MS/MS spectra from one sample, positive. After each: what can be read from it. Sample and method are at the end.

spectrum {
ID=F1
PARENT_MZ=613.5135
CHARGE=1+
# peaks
Peak: 613.5157 / 16 C40H69O4+ precursor
Peak: 381.2962 / 11 C23H41O4+
Peak: 327.2864 / 100 C20H39O3+
Peak: 269.2245 / 5 C20H29+
Peak: 253.2505 / 6 C17H33O+
Peak: 203.1776 / 18 C15H23+
Peak: 185.1303 / 4 C14H17+
Peak: 161.1311 / 6 C12H17+
Peak: 157.1000 / 6 C12H13+
Peak: 147.1155 / 9 C11H15+
Peak: 145.1000 / 6 C11H13+
Peak: 137.1311 / 6 C10H17+
Peak: 135.1159 / 6 C10H15+
Peak: 133.1000 / 19 C10H13+
Peak: 131.0844 / 10 C10H11+
Peak: 123.1158 / 15 C9H15+
Peak: 121.1001 / 13 C9H13+
Peak: 119.0846 / 27 C9H11+
Peak: 117.0687 / 8 C9H9+
Peak: 111.1158 / 5 C8H15+
Peak: 109.1003 / 24 C8H13+
Peak: 107.0846 / 9 C8H11+
Peak: 105.0690 / 20 C8H9+
Peak: 97.1005 / 13 C7H13+
Peak: 95.0848 / 40 C7H11+
Peak: 93.0692 / 18 C7H9+
Peak: 91.0535 / 25 C7H7+
}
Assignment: Tentative composition C40H69O4+. tR 1518 s.

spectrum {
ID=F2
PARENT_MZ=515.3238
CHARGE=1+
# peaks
Peak: 459.2618 / 27 C27H40O4P+ (loss of C4H8)
Peak: 403.2000 / 100 C23H32O4P+ (loss of C8H16)
Peak: 347.1379 / 23 C19H24O4P+ (loss of C12H24)
}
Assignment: Ion C31H48O4P+, likely [M+H]+ of C31H47O4P; structure open. Estimated probability 0.85. tR 1523 s.

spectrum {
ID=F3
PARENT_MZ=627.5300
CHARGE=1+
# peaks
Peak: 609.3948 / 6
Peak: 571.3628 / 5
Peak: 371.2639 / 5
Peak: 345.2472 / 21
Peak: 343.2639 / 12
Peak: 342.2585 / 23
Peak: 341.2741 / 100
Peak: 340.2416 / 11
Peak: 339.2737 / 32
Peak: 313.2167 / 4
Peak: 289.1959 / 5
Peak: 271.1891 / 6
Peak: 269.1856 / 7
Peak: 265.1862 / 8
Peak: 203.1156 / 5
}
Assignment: Composition C41H71O4+; not identified further. A better scan would help confirm this. Some main peaks are unassigned, so the spectrum may be mixed. tR 1529 s.

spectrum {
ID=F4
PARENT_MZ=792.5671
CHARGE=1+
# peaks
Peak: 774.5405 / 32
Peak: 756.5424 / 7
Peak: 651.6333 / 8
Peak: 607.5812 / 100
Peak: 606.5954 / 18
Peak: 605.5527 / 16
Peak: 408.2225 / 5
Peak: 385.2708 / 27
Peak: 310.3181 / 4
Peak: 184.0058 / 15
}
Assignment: Composition C42H83NO10P+; not identified further. A better scan would help confirm this. tR 1530 s.

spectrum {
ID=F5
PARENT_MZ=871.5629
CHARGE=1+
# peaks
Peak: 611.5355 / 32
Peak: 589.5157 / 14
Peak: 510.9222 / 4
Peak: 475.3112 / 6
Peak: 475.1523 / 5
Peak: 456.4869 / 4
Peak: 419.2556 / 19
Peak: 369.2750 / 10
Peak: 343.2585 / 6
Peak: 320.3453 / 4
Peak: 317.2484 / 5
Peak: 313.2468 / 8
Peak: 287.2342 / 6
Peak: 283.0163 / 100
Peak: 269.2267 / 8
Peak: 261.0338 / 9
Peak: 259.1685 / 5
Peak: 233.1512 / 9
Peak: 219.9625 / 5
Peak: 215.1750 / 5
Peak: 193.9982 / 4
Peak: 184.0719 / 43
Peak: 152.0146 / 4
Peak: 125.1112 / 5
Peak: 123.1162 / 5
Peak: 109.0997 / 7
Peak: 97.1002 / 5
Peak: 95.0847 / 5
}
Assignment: Low-mass fragments fit 109.0997 C8H13+, 97.1002 C7H13+. tR 1531 s.

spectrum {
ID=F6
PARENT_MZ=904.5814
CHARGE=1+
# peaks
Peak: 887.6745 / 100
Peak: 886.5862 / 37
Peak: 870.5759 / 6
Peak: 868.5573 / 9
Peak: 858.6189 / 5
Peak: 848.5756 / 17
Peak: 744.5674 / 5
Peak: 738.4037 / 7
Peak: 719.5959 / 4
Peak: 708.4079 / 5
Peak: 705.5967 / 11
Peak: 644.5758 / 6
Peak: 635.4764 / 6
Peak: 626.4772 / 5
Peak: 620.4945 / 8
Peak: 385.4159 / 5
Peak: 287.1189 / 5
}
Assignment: Tentative composition C47H87NO13P+. A better scan would help confirm this. tR 1534 s.

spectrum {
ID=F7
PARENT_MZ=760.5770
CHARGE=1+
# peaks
Peak: 743.5778 / 60
Peak: 742.5017 / 7
Peak: 700.5707 / 29
Peak: 617.4316 / 8
Peak: 575.5049 / 100
Peak: 184.0232 / 96 C7H6NO5+
}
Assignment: Tentative composition C42H83NO8P+. Estimated probability 0.68. tR 1537 s.

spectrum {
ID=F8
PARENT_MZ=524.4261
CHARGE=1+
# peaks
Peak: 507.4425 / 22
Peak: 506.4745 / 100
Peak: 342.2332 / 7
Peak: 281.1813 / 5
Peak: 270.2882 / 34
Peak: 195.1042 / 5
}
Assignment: Composition C31H58NO5+; not identified further. A better scan would help confirm this. tR 1538 s.

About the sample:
Species: Homo sapiens
MS platform: LTQ Orbitrap Velos
Preparation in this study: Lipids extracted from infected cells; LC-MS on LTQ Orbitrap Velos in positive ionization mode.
This injection: treatment: icSARS-CoV infection; dose: MOI 5; material: cells; method: lipidomics, positive ionization, LTQ Orbitrap Velos; time: 24 h post-infection; strain: 2B4
Title: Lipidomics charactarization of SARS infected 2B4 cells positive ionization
